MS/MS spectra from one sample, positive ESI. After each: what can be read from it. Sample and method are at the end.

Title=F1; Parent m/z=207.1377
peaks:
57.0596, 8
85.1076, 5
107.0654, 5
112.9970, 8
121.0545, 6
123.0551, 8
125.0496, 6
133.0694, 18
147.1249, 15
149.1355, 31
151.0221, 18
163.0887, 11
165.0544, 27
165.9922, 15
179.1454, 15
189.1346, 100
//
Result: Best ion formula, uncertain: C13H19O2+. A better scan would help confirm this. Some main peaks are unassigned, so the spectrum may be mixed. Elutes at 336 s.

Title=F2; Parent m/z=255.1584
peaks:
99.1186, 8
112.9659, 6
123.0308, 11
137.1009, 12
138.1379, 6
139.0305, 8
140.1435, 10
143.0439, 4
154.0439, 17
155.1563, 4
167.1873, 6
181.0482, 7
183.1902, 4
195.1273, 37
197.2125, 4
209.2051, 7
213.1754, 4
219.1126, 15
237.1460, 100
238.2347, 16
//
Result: Best ion formula, uncertain: C14H23O4+. A better scan would help confirm this. Some main peaks are unassigned, so the spectrum may be mixed. Elutes at 341 s.

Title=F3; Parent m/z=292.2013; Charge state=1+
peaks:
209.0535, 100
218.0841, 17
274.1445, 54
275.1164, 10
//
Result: Best ion formula, uncertain: C16H26N3O2+. A better scan would help confirm this. Some main peaks are unassigned, so the spectrum may be mixed. Elutes at 343 s.

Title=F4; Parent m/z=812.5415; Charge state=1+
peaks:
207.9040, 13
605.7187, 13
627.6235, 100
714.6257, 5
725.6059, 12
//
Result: Best ion formula, uncertain: C44H79NO10P+. This ion alone may not settle the call. Some main peaks are unassigned, so the spectrum may be mixed. Elutes at 348 s.

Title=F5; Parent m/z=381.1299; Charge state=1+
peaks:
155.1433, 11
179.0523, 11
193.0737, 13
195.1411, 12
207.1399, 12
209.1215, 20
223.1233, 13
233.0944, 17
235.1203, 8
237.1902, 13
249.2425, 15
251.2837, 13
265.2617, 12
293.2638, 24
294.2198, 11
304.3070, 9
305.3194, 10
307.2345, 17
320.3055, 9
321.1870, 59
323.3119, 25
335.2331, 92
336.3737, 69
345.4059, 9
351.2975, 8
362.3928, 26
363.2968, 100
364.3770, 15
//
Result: Best ion formula, uncertain: C20H22NaO6+. Elutes at 351 s.

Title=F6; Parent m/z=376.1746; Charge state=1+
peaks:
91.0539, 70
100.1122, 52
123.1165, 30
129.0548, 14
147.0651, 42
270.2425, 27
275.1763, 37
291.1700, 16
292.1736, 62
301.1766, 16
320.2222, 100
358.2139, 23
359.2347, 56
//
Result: Best ion formula, uncertain: C20H26NO6+. A better scan would help confirm this. Elutes at 352 s.

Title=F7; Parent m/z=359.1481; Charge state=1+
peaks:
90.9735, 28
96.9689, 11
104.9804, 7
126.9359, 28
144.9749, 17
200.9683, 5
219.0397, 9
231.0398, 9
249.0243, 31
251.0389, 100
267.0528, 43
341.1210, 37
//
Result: Best ion formula, uncertain: C20H23O6+. A better scan would help confirm this. Some main peaks are unassigned, so the spectrum may be mixed. Elutes at 354 s.

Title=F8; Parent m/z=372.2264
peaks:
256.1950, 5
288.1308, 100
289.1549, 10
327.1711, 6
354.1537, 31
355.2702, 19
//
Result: Composition C21H30N3O3+; not identified further. A better scan would help confirm this. Some main peaks are unassigned, so the spectrum may be mixed. Elutes at 367 s.

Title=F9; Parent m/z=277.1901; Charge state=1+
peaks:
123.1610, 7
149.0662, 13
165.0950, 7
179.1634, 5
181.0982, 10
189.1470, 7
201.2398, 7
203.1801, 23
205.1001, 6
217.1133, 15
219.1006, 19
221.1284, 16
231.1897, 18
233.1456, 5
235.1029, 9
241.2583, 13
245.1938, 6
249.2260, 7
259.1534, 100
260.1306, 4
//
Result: Best ion formula, uncertain: C16H25N2O2+. A better scan would help confirm this. Some main peaks are unassigned, so the spectrum may be mixed. Elutes at 370 s.

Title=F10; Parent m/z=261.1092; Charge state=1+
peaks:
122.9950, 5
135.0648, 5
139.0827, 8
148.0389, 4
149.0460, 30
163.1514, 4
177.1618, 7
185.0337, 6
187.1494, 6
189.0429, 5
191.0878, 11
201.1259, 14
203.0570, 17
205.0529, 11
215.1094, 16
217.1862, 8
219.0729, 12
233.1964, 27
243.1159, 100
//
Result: Best ion formula, uncertain: C13H18NaO4+. This ion alone may not settle the call. Some main peaks are unassigned, so the spectrum may be mixed. Elutes at 372 s.

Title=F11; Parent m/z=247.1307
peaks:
121.0282, 3 [C7H5O2+]
125.0597, 10 [C7H9O2+]
135.0806, 12 [C9H11O+]
137.0961, 7 [C9H13O+]
149.0597, 42 [C9H9O2+ (C6H10O lost)]
149.0962, 7 [C10H13O+ (C5H6O2 lost)]
151.0752, 4 [C9H11O2+ (C6H8O lost)]
163.0750, 2 [C10H11O2+ (C5H8O lost)]
173.0959, 10 [C12H13O+ (C3H6O2 lost)]
173.1324, 5 [C13H17+ (C2H2O3 lost)]
175.1122, 3 [C12H15O+ (C3H4O2 lost)]
177.0909, 7 [C11H13O2+ (C4H6O lost)]
187.1120, 8 [C13H15O+ (C2H4O2 lost)]
189.0910, 16 [C12H13O2+ (C3H6O lost)]
189.1279, 3 [C13H17O+ (C2H2O2 lost)]
191.1067, 9 [C12H15O2+ (C3H4O lost)]
201.1274, 18 [C14H17O+ (CH2O2 lost)]
205.0861, 3 [C12H13O3+ (C3H6 lost)]
205.1223, 3 [C13H17O2+ (C2H2O lost)]
205.1581, 3
206.9762, 2
211.1485, 3
217.1224, 2 [C14H17O2+ (CH2O lost)]
219.1013, 3 [C13H15O3+ (C2H4 lost)]
219.1381, 11 [C14H19O2+ (CO lost)]
229.1225, 11 [C15H17O2+ (H2O lost)]
229.1585, 12
247.1318, 100 [C15H19O3+ (precursor)]
//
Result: Best ion formula, uncertain: C15H19O3+. Confidence 0.89. Elutes at 373 s.

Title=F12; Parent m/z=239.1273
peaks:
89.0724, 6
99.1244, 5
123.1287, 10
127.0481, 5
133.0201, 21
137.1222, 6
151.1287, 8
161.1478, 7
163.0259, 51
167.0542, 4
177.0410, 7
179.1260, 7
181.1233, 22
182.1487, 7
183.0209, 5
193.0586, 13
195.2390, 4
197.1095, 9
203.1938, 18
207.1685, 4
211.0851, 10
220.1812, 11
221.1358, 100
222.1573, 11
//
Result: Composition C13H19O4+; not identified further. A better scan would help confirm this. Some main peaks are unassigned, so the spectrum may be mixed. Elutes at 376 s.

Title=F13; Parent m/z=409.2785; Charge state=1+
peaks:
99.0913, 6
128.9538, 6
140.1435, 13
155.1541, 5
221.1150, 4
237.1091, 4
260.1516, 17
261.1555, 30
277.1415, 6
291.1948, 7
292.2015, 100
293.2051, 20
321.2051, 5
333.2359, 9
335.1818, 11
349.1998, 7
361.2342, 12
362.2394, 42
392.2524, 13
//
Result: Neutral losses: NH3 to 392.2524. Fragments with one fitting formula: 140.1435 C9H18N+, 99.0913 C5H11N2+. No confident formula. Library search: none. Elutes at 390 s.

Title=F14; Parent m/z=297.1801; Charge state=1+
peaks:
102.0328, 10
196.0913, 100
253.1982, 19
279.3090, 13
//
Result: Composition C15H25N2O4+; not identified further. A better scan would help confirm this. Some main peaks are unassigned, so the spectrum may be mixed. Elutes at 392 s.

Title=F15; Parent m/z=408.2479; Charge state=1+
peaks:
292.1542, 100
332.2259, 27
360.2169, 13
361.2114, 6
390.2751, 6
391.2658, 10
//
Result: Candidate ion formulas, none certain: C21H34N3O5+ (score 0.10, explains 48%). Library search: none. Elutes at 406 s.

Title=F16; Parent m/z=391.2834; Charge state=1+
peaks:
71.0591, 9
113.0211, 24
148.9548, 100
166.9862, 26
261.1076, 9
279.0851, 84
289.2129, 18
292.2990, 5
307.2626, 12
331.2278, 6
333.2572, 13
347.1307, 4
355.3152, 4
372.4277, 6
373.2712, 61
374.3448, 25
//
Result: Best ion formula, uncertain: C24H39O4+. Some main peaks are unassigned, so the spectrum may be mixed. Elutes at 409 s.

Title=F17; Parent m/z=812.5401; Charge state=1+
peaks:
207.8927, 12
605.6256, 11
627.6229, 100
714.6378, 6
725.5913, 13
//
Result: Best ion formula, uncertain: C44H79NO10P+. Some main peaks are unassigned, so the spectrum may be mixed. Elutes at 410 s.

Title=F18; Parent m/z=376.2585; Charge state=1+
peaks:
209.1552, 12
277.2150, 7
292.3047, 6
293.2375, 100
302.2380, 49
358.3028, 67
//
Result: Composition C21H34N3O3+; not identified further. A better scan would help confirm this. Elutes at 413 s.

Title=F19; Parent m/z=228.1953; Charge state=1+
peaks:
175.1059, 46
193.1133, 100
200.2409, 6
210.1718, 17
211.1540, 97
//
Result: Composition C13H26NO2+; not identified further. A better scan would help confirm this. Some main peaks are unassigned, so the spectrum may be mixed. Elutes at 418 s.

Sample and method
Organism or sample type: Homo sapiens
Acquired on: LTQ Orbitrap Velos
Material: Calu-3 2B4 cells
Time: 0 hours
Method: lipidomics, positive mode
Treatment: icMERS-CoV infection
Study: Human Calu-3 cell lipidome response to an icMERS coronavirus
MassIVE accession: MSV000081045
